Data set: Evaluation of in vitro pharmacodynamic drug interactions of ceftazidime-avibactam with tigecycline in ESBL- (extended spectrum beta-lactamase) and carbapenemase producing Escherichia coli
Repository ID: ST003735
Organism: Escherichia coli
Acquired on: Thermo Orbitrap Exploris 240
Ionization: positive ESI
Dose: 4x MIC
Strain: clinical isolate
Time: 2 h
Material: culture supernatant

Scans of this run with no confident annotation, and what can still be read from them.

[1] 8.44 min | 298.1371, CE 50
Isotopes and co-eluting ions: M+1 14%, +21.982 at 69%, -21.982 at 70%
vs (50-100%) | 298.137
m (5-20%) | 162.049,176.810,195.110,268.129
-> Best ion formula, uncertain: C11H21N3NaO5+. This ion alone may not settle the call.

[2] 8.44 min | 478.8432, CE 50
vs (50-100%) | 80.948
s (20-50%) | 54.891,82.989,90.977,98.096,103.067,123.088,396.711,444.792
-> Reads as inorganic or metal-containing ion.

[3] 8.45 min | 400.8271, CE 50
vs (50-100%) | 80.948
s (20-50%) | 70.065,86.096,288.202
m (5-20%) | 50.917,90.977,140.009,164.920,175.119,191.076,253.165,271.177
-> Reads as inorganic or metal-containing ion. A better scan would help confirm this. The spectrum may be mixed.

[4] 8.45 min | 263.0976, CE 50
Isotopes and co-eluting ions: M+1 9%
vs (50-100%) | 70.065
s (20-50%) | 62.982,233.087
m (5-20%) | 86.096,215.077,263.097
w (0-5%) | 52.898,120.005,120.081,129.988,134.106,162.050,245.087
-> Precursor loses CH2O to 233.087. Low-mass fragments fit 70.065 C4H8N+. Commonly read as 70.065 (proline immonium), though other structures fit. No formula scored well. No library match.

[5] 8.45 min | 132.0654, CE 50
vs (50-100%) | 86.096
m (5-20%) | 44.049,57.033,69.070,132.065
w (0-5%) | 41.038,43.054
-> Ion formula C5H10NO3+; adduct and structure open. Much of the strong signal is not assigned to this ion. The spectrum may be mixed.

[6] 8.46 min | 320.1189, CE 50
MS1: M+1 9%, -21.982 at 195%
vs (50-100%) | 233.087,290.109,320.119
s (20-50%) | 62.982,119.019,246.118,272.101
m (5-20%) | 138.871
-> Precursor loses CH2O to 290.109, C2H2O3 to 246.118. No formula scored well. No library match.

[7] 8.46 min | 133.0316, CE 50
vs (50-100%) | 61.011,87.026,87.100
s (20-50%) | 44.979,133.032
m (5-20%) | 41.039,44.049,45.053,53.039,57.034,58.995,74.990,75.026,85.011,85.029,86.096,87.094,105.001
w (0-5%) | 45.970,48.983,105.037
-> Precursor loses CH2O2 to 87.026. Low-mass fragments fit 85.029 C4H5O2+, 57.034 C3H5O+, 53.039 C4H5+, 41.039 C3H5+. No formula scored well. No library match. The spectrum may be mixed.

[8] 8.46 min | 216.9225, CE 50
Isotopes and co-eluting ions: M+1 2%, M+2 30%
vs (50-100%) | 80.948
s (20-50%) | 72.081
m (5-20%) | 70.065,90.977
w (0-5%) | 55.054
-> Probably not a sample metabolite as such: salt cluster ion, C2O2ClF3Na3+.

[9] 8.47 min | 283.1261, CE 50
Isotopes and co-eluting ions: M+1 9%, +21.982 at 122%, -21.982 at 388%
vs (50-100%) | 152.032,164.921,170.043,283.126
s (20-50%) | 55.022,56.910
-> Best ion formula, uncertain: C11H20N2NaO5+. Class: Carboxylic acids and derivatives.
Chance of each structure for C11H20N2O5 [M+Na]+: gamma-Glutamylleucine, CC(C)CC(NC(=O)CCC(N)C(=O)O)C(=O)O, p=16%; gamma-Glu-Ile, CCC(C)C(NC(=O)CCC(N)C(=O)O)C(=O)O, p=4%; not listed, p=80%
Peak assignments: m/z 152.032 C5H7NNaO3+; m/z 170.043 C5H9NNaO4+; m/z 283.126 C11H20N2NaO5+ (precursor)

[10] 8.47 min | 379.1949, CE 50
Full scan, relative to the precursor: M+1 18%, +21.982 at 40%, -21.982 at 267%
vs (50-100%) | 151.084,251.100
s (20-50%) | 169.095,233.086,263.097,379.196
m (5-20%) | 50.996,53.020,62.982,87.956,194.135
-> Ion C16H28N4NaO5+, likely [M+Na]+ of C16H28N4O5; structure open. Class: Polypeptides. This ion alone may not settle the call.
Peak assignments: m/z 151.084 C6H12N2NaO+; m/z 169.095 C6H14N2NaO2+; m/z 233.086 C5H14N4NaO5+; m/z 251.100 C10H16N2NaO4+; m/z 379.196 C16H28N4NaO5+ (precursor)

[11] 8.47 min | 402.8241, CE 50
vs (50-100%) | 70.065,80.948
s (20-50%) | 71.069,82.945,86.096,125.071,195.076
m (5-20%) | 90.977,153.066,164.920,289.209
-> Reads as inorganic or metal-containing ion. A better scan would help confirm this.

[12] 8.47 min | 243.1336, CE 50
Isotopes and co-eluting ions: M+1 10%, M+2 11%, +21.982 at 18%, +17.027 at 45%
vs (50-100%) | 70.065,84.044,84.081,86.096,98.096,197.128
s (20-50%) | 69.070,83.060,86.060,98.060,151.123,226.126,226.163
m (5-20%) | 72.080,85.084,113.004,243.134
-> Ion C11H19N2O4+, likely [M+H]+ of C11H18N2O4; structure open. A better scan would help confirm this.
Peak assignments: m/z 69.070 C5H9+; m/z 70.065 C4H8N+; m/z 72.080 C4H10N+; m/z 83.060 C4H7N2+; m/z 84.044 C4H6NO+; m/z 84.081 C5H10N+; m/z 86.060 C4H8NO+; m/z 86.096 C5H12N+; m/z 98.060 C5H8NO+; m/z 98.096 C6H12N+; m/z 151.123 C9H15N2+ loss of C2H4O4; m/z 197.128 C10H17N2O2+ loss of CH2O2; m/z 243.134 C11H19N2O4+ (precursor)

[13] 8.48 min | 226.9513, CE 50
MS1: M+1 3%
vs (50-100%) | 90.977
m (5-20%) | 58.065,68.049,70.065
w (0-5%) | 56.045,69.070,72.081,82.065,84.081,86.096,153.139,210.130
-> Probably not a sample metabolite as such: salt cluster ion, C3H3O6Na4+. A better scan would help confirm this.

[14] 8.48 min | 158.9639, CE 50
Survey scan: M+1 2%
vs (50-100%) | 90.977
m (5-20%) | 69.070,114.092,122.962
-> Reads as inorganic or metal-containing ion.

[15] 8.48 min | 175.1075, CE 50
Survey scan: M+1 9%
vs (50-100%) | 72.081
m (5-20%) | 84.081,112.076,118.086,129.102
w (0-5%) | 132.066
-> [M+H]+ of C7H14N2O3; a weak lead is Gly-Val, CC(C)C(NC(=O)CN)C(=O)O or something close to it. Class: Carboxylic acids and derivatives.
Chance of each structure for C7H14N2O3 [M+H]+: Gly-Val, CC(C)C(NC(=O)CN)C(=O)O, p=57%; Glycylnorvaline, CCCC(NC(=O)CN)C(=O)O, p=4%; not listed, p=39%
Peak assignments: m/z 72.081 C4H10N+; m/z 84.081 C5H10N+ loss of C2H5NO3; m/z 112.076 C6H10NO+ loss of CH5NO2; m/z 118.086 C5H12NO2+ loss of C2H3NO; m/z 129.102 C6H13N2O+ loss of CH2O2; m/z 132.066 C5H10NO3+ loss of C2H5N

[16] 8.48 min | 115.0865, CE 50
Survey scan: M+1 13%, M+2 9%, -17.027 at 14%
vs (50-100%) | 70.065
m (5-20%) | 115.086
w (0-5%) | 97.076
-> Ion formula C5H11N2O+; adduct and structure open. Class: Carboxylic acids and derivatives.
Chance of each structure: Ornithine, NCCCC(N)C(=O)O as [M+H-H2O]+, p=30%; prolinamide, NC(=O)C1CCCN1 as [M+H]+, p=7%; 3-aminopiperidin-2-one, NC1CCCNC1=O as [M+H]+, p=4%; not listed, p=59%
Peak assignments: m/z 70.065 C4H8N+ loss of CH3NO; m/z 115.086 C5H11N2O+ (precursor)

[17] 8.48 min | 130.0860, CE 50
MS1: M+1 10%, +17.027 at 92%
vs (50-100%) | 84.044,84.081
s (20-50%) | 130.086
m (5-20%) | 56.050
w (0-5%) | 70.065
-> Tentatively Pipecolic acid, O=C(O)C1CCCCN1 (C6H11NO2, [M+H]+). Class: Carboxylic acids and derivatives.
Chance of each structure for C6H11NO2 [M+H]+: Pipecolic acid, O=C(O)C1CCCCN1, p=70%; not listed, p=30%
Peak assignments: m/z 56.050 C3H6N+ loss of C3H6O2; m/z 70.065 C4H8N+ loss of C2H4O2; m/z 84.044 C4H6NO+ loss of C2H6O; m/z 84.081 C5H10N+ loss of CH2O2; m/z 130.086 C6H12NO2+ (precursor)

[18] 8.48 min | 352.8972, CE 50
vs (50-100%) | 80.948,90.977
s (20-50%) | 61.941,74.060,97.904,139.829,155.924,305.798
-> Reads as inorganic or metal-containing ion.

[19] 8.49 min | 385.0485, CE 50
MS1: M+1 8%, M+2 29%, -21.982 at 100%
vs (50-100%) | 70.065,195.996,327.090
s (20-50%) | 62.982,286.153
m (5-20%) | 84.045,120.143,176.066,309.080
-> Low-mass fragments fit 84.045 C4H6NO+, 70.065 C4H8N+. Commonly read as 70.065 (proline immonium), though other structures fit. No formula scored well. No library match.
